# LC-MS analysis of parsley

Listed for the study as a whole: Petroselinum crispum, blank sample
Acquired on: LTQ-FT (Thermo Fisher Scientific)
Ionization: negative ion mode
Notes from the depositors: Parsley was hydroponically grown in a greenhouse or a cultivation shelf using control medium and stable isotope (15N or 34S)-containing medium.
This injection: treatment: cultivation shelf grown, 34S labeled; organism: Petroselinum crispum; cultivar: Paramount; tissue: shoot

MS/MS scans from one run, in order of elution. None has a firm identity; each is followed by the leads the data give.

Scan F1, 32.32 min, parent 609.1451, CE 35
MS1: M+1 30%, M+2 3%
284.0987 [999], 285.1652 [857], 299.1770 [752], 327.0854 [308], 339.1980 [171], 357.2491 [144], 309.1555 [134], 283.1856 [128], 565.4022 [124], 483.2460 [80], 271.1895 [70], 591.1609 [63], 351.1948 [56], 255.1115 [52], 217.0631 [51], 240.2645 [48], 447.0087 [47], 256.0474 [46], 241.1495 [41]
Tentative composition C27H29O16-. A better scan would help confirm this. Much of the strong signal is not assigned to this ion.

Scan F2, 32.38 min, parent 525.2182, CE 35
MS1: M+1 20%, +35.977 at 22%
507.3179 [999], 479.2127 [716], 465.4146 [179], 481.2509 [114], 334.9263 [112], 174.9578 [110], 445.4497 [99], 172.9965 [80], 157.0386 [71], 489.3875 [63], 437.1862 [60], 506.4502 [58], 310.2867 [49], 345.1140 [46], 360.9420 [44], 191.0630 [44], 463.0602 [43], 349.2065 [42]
Tentative composition C22H37O14-. Much of the strong signal is not assigned to this ion.

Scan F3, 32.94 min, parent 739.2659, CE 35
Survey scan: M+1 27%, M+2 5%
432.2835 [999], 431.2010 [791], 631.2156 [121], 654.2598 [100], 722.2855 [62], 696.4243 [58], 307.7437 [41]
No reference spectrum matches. Formula candidates: C44H39N2O9-, score 0.33.

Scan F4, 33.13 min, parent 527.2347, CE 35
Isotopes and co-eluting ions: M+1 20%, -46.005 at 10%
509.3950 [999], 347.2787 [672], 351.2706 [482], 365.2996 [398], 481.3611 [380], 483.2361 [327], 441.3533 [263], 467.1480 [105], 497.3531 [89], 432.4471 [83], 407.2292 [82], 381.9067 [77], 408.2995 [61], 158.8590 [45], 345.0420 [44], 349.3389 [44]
Tentative composition C22H39O14-. Much of the strong signal is not assigned to this ion.

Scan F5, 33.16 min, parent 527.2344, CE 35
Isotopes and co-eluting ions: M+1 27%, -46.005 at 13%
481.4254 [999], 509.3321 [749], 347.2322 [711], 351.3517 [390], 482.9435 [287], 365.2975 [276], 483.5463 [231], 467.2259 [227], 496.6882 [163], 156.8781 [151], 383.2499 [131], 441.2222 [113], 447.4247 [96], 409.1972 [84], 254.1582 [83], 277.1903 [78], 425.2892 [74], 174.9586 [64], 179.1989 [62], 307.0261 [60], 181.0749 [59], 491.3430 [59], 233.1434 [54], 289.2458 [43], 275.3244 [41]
Tentative composition C22H39O14-. A better scan would help confirm this. Much of the strong signal is not assigned to this ion.

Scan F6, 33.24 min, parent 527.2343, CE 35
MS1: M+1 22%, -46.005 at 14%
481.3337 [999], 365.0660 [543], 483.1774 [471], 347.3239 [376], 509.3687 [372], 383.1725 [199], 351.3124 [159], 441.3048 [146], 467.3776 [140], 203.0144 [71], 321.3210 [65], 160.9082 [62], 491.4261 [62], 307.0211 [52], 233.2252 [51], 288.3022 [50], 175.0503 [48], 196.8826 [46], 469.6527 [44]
Tentative composition C22H39O14-. Much of the strong signal is not assigned to this ion.

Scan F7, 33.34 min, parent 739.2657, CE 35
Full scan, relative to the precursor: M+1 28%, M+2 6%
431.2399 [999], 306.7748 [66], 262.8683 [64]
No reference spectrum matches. Formula candidates: C44H39N2O9-, score 0.20.

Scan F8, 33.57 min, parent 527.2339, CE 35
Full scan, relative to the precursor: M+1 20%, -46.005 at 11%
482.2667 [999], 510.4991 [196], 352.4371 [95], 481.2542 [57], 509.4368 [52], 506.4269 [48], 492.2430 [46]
Tentative composition C22H39O14-. Much of the strong signal is not assigned to this ion.

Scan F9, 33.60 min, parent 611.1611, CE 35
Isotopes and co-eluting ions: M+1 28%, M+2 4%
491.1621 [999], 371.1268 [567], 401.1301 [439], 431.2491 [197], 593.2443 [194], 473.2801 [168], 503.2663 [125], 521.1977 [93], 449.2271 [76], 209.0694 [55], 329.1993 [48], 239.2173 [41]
Tentative composition C27H31O16-. A better scan would help confirm this. Much of the strong signal is not assigned to this ion.

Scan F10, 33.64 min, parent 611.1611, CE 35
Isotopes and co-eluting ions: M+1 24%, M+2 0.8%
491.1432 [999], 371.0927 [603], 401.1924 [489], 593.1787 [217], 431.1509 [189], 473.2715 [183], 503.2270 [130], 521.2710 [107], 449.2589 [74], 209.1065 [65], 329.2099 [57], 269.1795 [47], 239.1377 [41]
Tentative composition C27H31O16-. A better scan would help confirm this. Much of the strong signal is not assigned to this ion.

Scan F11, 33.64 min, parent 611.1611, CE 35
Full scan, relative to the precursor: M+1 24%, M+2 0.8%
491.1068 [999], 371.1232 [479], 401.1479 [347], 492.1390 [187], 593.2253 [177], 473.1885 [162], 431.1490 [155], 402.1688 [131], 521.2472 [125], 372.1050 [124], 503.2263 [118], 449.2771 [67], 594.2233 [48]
Tentative composition C27H31O16-. A better scan would help confirm this.

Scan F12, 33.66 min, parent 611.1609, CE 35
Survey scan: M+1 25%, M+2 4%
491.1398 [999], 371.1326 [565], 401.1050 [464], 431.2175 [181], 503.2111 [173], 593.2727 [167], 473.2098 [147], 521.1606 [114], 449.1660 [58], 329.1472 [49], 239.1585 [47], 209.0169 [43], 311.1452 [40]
Tentative composition C27H31O16-. A better scan would help confirm this.

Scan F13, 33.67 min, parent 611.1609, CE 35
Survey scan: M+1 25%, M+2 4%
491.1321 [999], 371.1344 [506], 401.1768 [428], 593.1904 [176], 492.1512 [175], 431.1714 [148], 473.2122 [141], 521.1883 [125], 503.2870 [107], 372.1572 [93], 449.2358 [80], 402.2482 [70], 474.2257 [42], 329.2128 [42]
Tentative composition C27H31O16-. Much of the strong signal is not assigned to this ion.

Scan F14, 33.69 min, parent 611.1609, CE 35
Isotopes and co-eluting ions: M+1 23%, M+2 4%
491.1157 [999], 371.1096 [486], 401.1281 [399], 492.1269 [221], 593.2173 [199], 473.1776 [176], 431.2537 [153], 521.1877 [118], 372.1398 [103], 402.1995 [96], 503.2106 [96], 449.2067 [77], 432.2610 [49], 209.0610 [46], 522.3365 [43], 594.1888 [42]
Tentative composition C27H31O16-. A better scan would help confirm this.

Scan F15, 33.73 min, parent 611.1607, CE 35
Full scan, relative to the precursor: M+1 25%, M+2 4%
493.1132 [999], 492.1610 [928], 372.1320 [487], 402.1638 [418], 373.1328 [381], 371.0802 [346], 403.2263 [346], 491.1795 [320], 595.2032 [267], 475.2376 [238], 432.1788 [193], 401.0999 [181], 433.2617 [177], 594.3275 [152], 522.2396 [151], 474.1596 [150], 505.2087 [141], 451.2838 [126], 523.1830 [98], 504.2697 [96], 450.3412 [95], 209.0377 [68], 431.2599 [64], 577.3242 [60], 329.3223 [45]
Tentative composition C27H31O16-. A better scan would help confirm this.

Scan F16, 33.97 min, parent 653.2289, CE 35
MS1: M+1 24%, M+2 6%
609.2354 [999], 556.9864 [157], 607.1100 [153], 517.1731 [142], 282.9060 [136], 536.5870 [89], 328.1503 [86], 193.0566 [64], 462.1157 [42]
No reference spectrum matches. Formula candidates: C25H42N4O12PS-, score 0.35.

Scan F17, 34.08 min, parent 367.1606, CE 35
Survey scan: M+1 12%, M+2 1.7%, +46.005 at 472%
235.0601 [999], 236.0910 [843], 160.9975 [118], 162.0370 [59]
Tentative composition C15H27O10-. A better scan would help confirm this.

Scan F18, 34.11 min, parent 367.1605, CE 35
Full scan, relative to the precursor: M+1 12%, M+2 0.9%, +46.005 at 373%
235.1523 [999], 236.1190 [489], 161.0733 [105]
Tentative composition C15H27O10-. A better scan would help confirm this. Much of the strong signal is not assigned to this ion.

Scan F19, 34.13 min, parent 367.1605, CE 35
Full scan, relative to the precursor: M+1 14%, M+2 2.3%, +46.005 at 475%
235.0835 [999] C9H15O7-, 236.0887 [759], 160.9719 [123] C4HO7-, 161.9828 [51]
Tentative composition C15H27O10-. A better scan would help confirm this.
